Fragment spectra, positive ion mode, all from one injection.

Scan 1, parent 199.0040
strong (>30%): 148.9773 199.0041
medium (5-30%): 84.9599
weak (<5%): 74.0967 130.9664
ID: Reads as inorganic or metal-containing ion. (p = 0.80). Retention 13 s.

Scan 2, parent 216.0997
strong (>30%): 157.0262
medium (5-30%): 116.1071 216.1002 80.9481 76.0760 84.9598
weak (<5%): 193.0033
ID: Tentative composition C11H15NNaO2+. A better scan would help confirm this. (p = 0.72). Retention 15 s.
Peak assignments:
m/z 76.0760 C3H10NO+
m/z 157.0262 C8H6NaO2+
m/z 216.1002 precursor

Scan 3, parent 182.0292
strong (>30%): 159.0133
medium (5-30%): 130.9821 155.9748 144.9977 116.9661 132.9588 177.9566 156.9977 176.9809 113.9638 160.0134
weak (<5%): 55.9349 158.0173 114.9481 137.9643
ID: Reads as inorganic or metal-containing ion. A better scan would help confirm this. (p = 0.77). Retention 18 s.

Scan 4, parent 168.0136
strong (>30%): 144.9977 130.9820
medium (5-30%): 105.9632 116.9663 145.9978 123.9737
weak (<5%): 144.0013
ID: Reads as inorganic or metal-containing ion. A better scan would help confirm this. (p = 0.78). Retention 21 s.

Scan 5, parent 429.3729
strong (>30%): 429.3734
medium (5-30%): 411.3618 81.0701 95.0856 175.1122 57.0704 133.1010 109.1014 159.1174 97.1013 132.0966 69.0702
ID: The ion is C29H49O2+. Class: Steroids and steroid derivatives. A better scan would help confirm this. (p = 0.94). Retention 34 s.
Peak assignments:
m/z 57.0704 C4H9+
m/z 69.0702 C5H9+
m/z 81.0701 C6H9+
m/z 95.0856 C7H11+
m/z 97.1013 C7H13+
m/z 109.1014 C8H13+
m/z 133.1010 C10H13+
m/z 159.1174 C12H15+
m/z 175.1122 C12H15O+
m/z 411.3618 C29H47O+
m/z 429.3734 precursor

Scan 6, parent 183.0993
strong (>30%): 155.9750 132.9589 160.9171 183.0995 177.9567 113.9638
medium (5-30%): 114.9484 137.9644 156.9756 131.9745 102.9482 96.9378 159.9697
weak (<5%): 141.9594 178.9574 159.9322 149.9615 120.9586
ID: Reads as inorganic or metal-containing ion. (p = 0.80). Retention 51 s.

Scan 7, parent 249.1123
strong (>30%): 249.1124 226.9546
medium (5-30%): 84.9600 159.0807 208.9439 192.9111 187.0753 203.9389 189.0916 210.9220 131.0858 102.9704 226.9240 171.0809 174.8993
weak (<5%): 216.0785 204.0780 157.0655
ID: Reads as inorganic or metal-containing ion. (p = 0.80). Retention 167 s.

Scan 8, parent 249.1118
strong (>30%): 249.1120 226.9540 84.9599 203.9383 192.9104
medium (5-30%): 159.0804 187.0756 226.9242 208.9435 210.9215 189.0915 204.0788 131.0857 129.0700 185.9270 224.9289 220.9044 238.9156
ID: Reads as inorganic or metal-containing ion. (p = 0.80). Retention 206 s.

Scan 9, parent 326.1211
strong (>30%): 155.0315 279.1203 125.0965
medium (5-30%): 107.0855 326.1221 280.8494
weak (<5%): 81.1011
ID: Likely formula C13H21NO7 ([M+Na]+, ion C13H21NNaO7+). (p = 0.85). Retention 256 s.
Peak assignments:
m/z 107.0855 C8H11+
m/z 125.0965 C8H13O+
m/z 155.0315 C5H8NaO4+
m/z 326.1221 precursor

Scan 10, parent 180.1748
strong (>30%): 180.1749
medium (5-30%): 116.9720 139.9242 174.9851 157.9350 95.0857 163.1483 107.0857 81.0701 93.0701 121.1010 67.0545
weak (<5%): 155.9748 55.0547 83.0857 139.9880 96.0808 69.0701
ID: The ion is C12H22N+. (p = 1.00). Retention 258 s.
Chance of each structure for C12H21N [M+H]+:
rimantadine, CC(N)C12CC3CC(CC(C3)C1)C2, p=0.06
Memantine, CC12CC3CC(C)(C1)CC(N)(C3)C2, p=0.06
1-[(2R)-2-tricyclo[5.2.1.02,6]decanyl]ethanamine, CC(N)C12CCCC1C1CCC2C1, p=0.04
other, p=0.84
Peak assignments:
m/z 55.0547 C4H7+
m/z 67.0545 C5H7+
m/z 69.0701 C5H9+
m/z 81.0701 C6H9+
m/z 83.0857 C6H11+
m/z 93.0701 C7H9+
m/z 95.0857 C7H11+
m/z 96.0808 C6H10N+
m/z 107.0857 C8H11+
m/z 121.1010 C9H13+
m/z 163.1483 C12H19+
m/z 180.1749 precursor

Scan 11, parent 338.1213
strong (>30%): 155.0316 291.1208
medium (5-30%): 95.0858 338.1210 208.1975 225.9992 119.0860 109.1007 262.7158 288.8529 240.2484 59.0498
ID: Likely formula C14H21NO7 ([M+Na]+, ion C14H21NNaO7+). (p = 0.75). Retention 278 s.
Peak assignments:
m/z 59.0498 C3H7O+
m/z 95.0858 C7H11+
m/z 109.1007 C8H13+
m/z 119.0860 C9H11+
m/z 155.0316 C5H8NaO4+
m/z 338.1210 precursor

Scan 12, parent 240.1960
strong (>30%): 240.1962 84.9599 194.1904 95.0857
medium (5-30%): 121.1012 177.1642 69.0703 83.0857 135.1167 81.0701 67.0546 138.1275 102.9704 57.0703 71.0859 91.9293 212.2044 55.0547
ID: The ion is C14H26NO2+. A better scan would help confirm this. (p = 0.97). Retention 279 s.
Chance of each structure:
14-amino-14-oxotetradecanoic acid, NC(=O)CCCCCCCCCCCCC(=O)O as [M+H-H2O]+ (in silico), p=0.10
azacyclopentadecane-2,15-dione, O=C1CCCCCCCCCCCCC(=O)N1 as [M+H]+, p=0.08
13-cyanotridecanoic acid, N#CCCCCCCCCCCCCC(=O)O as [M+H]+, p=0.04
other, p=0.78
Peak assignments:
m/z 55.0547 C4H7+
m/z 57.0703 C4H9+
m/z 67.0546 C5H7+
m/z 69.0703 C5H9+
m/z 71.0859 C5H11+
m/z 81.0701 C6H9+
m/z 83.0857 C6H11+
m/z 95.0857 C7H11+
m/z 121.1012 C9H13+
m/z 135.1167 C10H15+
m/z 138.1275 C9H16N+
m/z 177.1642 C13H21+
m/z 194.1904 C13H24N+
m/z 240.1962 precursor

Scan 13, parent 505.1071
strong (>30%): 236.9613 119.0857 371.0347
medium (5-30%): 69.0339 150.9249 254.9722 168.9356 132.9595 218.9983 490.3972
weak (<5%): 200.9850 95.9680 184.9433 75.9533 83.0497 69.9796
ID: Unassigned. Retention 334 s.

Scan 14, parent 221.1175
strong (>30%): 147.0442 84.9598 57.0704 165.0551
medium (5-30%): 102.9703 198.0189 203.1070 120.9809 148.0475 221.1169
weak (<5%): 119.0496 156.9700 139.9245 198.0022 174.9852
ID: Likely formula C13H16O3 ([M+H]+, ion C13H17O3+). The call may need more than this one scan. (p = 0.70). Retention 360 s.
Chance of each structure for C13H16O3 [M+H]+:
3-(3-tert-butyl-4-hydroxyphenyl)prop-2-enoic acid, CC(C)(C)c1cc(C=CC(=O)O)ccc1O, p=0.34
3-(4-butoxyphenyl)prop-2-enoic acid, CCCCOc1ccc(C=CC(=O)O)cc1, p=0.04
3-(5-tert-butyl-2-hydroxyphenyl)prop-2-enoic acid, CC(C)(C)c1ccc(O)c(C=CC(=O)O)c1, p=0.04
3-[4-(2-methylpropoxy)phenyl]prop-2-enoic acid, CC(C)COc1ccc(C=CC(=O)O)cc1, p=0.03
other, p=0.55
Peak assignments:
m/z 57.0704 C4H9+
m/z 119.0496 C8H7O+
m/z 147.0442 C9H7O2+
m/z 165.0551 C9H9O3+
m/z 203.1070 C13H15O2+
m/z 221.1169 precursor

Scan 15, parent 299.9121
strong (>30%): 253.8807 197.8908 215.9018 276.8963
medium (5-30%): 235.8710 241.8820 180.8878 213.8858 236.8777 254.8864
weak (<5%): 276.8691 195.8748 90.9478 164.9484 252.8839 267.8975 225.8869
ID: Reads as inorganic or metal-containing ion. (p = 0.80). Retention 361 s.

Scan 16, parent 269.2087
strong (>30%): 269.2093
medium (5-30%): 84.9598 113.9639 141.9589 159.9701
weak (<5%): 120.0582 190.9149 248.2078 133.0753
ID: The ion is C14H30NaO3+. Another ion of the same compound would help confirm this. Retention 379 s.

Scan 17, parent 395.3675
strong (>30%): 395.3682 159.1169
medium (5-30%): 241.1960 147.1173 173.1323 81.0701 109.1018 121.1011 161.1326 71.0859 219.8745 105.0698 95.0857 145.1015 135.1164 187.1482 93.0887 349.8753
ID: Likely formula C29H50O2 ([M+H-2H2O]+, ion C29H47+). (p = 0.85). Retention 399 s.
Chance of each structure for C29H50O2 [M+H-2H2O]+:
Ikshusterol, CCC(CCC(C)C1CCC2C3C(O)C=C4CC(O)CCC4(C)C3CCC12C)C(C)C, p=0.25
CCC(CCC(C)C1CCC2C3CC4OC45CC(O)CCC5(C)C3CCC12C)C(C)C, p=0.04
other, p=0.71
Peak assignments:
m/z 71.0859 C5H11+
m/z 81.0701 C6H9+
m/z 95.0857 C7H11+
m/z 105.0698 C8H9+
m/z 109.1018 C8H13+
m/z 121.1011 C9H13+
m/z 135.1164 C10H15+
m/z 145.1015 C11H13+
m/z 147.1173 C11H15+
m/z 159.1169 C12H15+
m/z 161.1326 C12H17+
m/z 173.1323 C13H17+
m/z 187.1482 C14H19+
m/z 241.1960 C18H25+
m/z 395.3682 precursor

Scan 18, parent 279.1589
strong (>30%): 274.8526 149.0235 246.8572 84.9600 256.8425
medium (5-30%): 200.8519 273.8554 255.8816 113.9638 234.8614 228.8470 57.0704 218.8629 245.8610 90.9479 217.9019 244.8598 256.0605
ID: Likely formula C16H22O4 ([M+H]+, ion C16H23O4+). Much of the strong signal is not assigned to this ion. Retention 405 s.

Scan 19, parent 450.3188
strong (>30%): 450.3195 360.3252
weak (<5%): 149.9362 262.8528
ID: Tentative composition C24H45NNaO5+. (p = 0.62). Retention 450 s.

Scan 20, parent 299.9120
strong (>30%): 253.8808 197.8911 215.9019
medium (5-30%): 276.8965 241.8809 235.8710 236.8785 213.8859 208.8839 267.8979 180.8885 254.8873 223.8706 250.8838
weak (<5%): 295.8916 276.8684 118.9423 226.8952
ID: Reads as inorganic or metal-containing ion. (p = 0.80). Retention 451 s.

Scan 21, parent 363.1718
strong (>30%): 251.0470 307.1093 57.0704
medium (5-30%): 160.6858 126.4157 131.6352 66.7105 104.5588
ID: Likely formula C20H27O4P ([M+H]+, ion C20H28O4P+). Class: Organic phosphoric acids and derivatives. (p = 0.96). Retention 482 s.
Chance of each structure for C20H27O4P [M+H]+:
bis(4-tert-butylphenyl) hydrogen phosphate, CC(C)(C)c1ccc(OP(=O)(O)Oc2ccc(C(C)(C)C)cc2)cc1, p=0.46
bis(2-tert-butylphenyl) hydrogen phosphate, CC(C)(C)c1ccccc1OP(=O)(O)Oc1ccccc1C(C)(C)C, p=0.05
other, p=0.49
Peak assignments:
m/z 57.0704 C4H9+
m/z 251.0470 C12H12O4P+
m/z 307.1093 C16H20O4P+

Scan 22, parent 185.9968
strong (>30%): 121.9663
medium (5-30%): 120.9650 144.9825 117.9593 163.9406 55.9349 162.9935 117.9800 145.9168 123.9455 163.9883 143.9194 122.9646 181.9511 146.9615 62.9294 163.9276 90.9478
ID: Reads as inorganic or metal-containing ion. (p = 0.80). Retention 487 s.

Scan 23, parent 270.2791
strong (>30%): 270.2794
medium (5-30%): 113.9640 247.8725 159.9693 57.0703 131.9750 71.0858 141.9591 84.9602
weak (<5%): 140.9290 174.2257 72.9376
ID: Tentative composition C17H36NO+. Retention 498 s.

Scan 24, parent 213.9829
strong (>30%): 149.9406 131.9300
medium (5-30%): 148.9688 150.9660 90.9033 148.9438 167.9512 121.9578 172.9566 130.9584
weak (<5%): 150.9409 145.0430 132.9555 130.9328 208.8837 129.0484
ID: Reads as inorganic or metal-containing ion. (p = 0.80). Retention 499 s.

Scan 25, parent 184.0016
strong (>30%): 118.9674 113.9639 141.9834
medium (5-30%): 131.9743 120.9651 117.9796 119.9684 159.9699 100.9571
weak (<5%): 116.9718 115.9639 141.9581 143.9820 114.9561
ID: Reads as inorganic or metal-containing ion. (p = 0.80). Retention 568 s.

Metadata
Acquired on: Q Exactive
Sample: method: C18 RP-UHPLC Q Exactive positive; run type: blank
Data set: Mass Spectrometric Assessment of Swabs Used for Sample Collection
Tags: Swab, metabolomics, GNPS, feces
